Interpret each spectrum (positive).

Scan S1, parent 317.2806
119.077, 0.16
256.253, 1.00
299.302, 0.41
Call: Composition C17H37N2O3+; not identified further. A better scan would help confirm this. Retention 3.3 min.

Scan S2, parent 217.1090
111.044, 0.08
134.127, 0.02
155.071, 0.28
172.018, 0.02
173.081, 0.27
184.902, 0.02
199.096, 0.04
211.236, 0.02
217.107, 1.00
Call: By mass alone: 173.081 C8H13O4+, 155.071 C8H11O3+, 111.044 C6H7O2+. No confident formula. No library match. Retention 3.3 min.

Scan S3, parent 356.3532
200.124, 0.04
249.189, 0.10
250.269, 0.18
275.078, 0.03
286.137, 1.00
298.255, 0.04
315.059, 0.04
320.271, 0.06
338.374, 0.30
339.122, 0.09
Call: Tentative composition C22H46NO2+. Some main peaks are unassigned, so the spectrum may be mixed. Retention 3.3 min.

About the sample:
Organism or sample type: Homo sapiens
Mass spectrometer: LTQ Orbitrap Velos
Study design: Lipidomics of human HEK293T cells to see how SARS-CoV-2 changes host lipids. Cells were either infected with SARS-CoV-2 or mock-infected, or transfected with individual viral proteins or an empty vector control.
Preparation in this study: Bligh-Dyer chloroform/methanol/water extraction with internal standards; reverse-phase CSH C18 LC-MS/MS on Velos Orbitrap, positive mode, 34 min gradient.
Sample: strain: HEK293T; treatment: viral protein E plasmid; material: cells; time: 48 h
Project: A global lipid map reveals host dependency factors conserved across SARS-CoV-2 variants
